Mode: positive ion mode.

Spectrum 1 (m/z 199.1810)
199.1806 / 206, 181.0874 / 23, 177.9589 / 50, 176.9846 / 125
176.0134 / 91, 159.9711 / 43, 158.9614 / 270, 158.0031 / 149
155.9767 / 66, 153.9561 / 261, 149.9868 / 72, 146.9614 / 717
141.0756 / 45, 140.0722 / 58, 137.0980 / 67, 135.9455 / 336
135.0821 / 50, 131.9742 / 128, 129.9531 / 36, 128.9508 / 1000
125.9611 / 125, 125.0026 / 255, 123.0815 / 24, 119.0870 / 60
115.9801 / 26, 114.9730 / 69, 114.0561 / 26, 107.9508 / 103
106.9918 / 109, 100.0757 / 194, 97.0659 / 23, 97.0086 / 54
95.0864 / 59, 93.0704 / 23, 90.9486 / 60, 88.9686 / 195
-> Best ion formula, uncertain: C11H23N2O+. The call may need more than this one scan. Much of the strong signal is not assigned to this ion. Retention time: 2.3 min.

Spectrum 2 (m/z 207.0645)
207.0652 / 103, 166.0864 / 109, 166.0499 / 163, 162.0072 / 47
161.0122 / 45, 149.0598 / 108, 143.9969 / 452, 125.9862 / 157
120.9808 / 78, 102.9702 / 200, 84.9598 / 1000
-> Probably not a sample metabolite as such: calcium adduct ion, CaC5H15N2O4+. Retention time: 2.3 min.

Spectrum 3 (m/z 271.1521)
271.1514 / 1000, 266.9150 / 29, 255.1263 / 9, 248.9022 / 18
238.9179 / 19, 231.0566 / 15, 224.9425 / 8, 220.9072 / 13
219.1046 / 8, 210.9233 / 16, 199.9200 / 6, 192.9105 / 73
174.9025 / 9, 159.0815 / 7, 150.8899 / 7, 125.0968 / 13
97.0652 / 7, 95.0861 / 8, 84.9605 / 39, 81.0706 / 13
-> Likely inorganic or metal-containing ion. Retention time: 2.3 min.

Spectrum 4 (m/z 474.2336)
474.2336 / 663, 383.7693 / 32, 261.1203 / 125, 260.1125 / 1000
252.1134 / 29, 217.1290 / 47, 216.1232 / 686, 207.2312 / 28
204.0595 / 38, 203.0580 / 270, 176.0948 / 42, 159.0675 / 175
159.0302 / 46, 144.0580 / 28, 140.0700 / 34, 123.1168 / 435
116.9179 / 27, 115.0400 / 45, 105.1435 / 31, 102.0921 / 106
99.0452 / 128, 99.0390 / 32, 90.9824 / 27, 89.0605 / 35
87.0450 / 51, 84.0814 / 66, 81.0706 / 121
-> Best ion formula, uncertain: C22H36NO10+. Retention time: 2.3 min.
Assigned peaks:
- 81.0706 C6H9+
- 84.0814 C5H10N+
- 87.0450 C4H7O2+
- 102.0921 C5H12NO+
- 123.1168 C9H15+
- 159.0675 C10H9NO+•
- 203.0580 C11H9NO3+•
- 216.1232 C10H18NO4+
- 260.1125 C11H18NO6+
- 474.2336 C22H36NO10+ precursor

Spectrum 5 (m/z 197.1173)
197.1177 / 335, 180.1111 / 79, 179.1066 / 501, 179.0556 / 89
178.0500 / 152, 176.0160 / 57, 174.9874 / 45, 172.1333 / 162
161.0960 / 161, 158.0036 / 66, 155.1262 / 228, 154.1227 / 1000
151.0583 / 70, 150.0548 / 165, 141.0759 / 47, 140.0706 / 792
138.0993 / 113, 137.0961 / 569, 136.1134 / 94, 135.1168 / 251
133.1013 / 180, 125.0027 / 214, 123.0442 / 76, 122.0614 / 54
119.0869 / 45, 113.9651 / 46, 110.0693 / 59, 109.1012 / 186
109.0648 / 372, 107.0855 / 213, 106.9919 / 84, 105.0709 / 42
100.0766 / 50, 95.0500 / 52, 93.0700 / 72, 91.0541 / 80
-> Ion C11H17O3+, likely [M+H]+ of C11H16O3; structure open. Retention time: 2.3 min.

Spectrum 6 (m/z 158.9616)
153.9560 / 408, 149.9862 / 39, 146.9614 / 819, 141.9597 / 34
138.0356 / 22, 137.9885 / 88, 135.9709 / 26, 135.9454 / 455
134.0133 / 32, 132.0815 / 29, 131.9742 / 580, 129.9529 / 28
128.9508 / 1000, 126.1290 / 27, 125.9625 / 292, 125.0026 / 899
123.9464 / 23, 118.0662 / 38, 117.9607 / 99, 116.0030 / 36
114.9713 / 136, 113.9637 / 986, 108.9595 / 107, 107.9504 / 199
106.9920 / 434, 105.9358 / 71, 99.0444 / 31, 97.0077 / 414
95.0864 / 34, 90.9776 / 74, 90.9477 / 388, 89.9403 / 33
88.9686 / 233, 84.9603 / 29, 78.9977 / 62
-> Likely inorganic or metal-containing ion. Retention time: 2.3 min.

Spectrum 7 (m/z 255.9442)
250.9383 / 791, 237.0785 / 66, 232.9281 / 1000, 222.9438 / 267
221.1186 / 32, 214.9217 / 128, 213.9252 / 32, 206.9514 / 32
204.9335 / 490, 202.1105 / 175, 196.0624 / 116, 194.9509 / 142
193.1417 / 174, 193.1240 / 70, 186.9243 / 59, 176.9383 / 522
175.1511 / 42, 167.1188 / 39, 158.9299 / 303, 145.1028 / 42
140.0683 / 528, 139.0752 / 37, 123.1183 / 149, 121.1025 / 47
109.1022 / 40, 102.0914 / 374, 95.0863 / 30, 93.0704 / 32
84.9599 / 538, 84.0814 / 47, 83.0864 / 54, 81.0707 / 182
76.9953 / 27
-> Likely inorganic or metal-containing ion. Retention time: 2.4 min.

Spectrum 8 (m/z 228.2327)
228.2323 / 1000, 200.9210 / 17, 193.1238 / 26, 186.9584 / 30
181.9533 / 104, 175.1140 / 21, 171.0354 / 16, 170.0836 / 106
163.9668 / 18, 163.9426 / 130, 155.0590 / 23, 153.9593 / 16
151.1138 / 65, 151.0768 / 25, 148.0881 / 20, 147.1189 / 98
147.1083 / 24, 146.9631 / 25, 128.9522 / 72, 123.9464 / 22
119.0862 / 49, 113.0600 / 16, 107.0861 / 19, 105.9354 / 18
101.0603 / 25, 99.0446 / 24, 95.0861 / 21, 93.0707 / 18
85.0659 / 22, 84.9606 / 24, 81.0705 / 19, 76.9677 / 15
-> Best ion formula, uncertain: C14H30NO+. A better scan would help confirm this. Retention time: 2.4 min.

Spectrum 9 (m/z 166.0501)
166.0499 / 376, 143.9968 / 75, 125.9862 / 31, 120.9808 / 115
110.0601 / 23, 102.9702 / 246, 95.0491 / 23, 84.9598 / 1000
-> Probably not a sample metabolite as such: calcium adduct ion, CaC2H12N3O3+. Retention time: 2.4 min.

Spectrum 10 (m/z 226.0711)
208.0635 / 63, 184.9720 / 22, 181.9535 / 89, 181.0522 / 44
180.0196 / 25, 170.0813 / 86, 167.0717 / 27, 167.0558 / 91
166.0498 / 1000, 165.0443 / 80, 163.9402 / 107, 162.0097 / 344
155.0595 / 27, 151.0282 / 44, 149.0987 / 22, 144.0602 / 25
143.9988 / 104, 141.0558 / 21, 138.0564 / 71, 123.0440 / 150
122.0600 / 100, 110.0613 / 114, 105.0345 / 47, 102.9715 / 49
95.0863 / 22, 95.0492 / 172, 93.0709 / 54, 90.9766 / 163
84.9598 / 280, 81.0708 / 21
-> Ion C10H12NO5+, likely [M+H]+ of C10H11NO5; structure open. A better scan would help confirm this. Retention time: 2.4 min.
Assigned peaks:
- 93.0709 C7H9+
- 95.0492 C6H7O+
- 122.0600 C7H8NO+
- 123.0440 C7H7O2+
- 166.0498 C8H8NO3+ (loss of C2H4O2)
- 170.0813 C8H12NO3+ (loss of C2O2)

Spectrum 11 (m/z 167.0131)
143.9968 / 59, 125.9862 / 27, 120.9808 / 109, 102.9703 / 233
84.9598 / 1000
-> Likely inorganic or metal-containing ion. Retention time: 2.4 min.

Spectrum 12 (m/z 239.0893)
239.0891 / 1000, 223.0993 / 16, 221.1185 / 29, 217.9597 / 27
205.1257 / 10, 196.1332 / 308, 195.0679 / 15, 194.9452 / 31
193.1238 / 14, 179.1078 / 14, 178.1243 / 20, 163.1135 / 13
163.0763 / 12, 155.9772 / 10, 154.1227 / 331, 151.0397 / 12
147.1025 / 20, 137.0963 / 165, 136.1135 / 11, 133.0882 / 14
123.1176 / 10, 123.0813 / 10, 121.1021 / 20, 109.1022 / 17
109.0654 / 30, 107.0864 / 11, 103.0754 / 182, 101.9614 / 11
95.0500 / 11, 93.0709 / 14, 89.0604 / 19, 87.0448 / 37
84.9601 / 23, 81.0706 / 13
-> Ion formula C10H16NaO5+; adduct and structure open. This ion alone may not settle the call. Retention time: 2.4 min.

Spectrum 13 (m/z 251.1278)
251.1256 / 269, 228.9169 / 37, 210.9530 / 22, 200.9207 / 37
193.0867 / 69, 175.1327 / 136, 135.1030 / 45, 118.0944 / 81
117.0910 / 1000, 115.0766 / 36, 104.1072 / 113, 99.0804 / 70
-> Best ion formula, uncertain: C14H19O4+. Retention time: 2.4 min.
Assigned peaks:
- 99.0804 C6H11O+
- 117.0910 C6H13O2+
- 193.0867 C11H13O3+ (loss of C3H6O)
- 251.1256 C14H19O4+ precursor

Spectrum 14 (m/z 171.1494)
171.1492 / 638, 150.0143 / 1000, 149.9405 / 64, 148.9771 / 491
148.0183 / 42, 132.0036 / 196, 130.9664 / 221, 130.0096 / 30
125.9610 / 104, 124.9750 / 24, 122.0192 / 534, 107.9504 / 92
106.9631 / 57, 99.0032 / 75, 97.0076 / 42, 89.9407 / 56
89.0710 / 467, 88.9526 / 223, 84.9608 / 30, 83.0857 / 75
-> Best ion formula, uncertain: C9H19N2O+. This ion alone may not settle the call. Much of the strong signal is not assigned to this ion. Retention time: 2.4 min.

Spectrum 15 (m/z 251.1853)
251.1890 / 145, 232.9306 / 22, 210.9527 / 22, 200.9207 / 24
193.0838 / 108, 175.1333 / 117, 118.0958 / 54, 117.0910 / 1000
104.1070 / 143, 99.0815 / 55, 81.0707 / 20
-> Best ion formula, uncertain: C12H27O5+. A better scan would help confirm this. Retention time: 2.4 min.
Assigned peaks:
- 117.0910 C6H13O2+
- 175.1333 C9H19O3+ (loss of C3H8O2)
Possible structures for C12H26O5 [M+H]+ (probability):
- Tetrapropylene glycol, CC(O)COC(C)COC(C)COC(C)CO: 0.11
- 2,2'-(Oxydimethanediyl)bis(2-ethylpropane-1,3-diol), CCC(CO)(CO)COCC(CC)(CO)CO: 0.04
- 3,6,9,12,15-Pentaoxaheptadecane, CCOCCOCCOCCOCCOCC: 0.04
- other: 0.81

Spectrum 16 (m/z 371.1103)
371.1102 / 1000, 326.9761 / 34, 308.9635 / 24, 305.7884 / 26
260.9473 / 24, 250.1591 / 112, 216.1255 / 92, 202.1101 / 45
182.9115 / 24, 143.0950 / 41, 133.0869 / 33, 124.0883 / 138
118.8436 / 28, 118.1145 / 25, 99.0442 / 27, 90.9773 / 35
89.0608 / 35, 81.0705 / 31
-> Ion formula C18H20NaO7+; adduct and structure open. A better scan would help confirm this. Retention time: 2.4 min.

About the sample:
Source: Zea mays with Bacillus subtilis
Mass spectrometer: Q-Exactive
Preparation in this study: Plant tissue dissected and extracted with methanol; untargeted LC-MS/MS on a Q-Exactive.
Material: corn plant tissue
Extract: methanol
Treatment: Bacillus subtilis inoculation
Dataset: Corn-Bacillus Interaction V
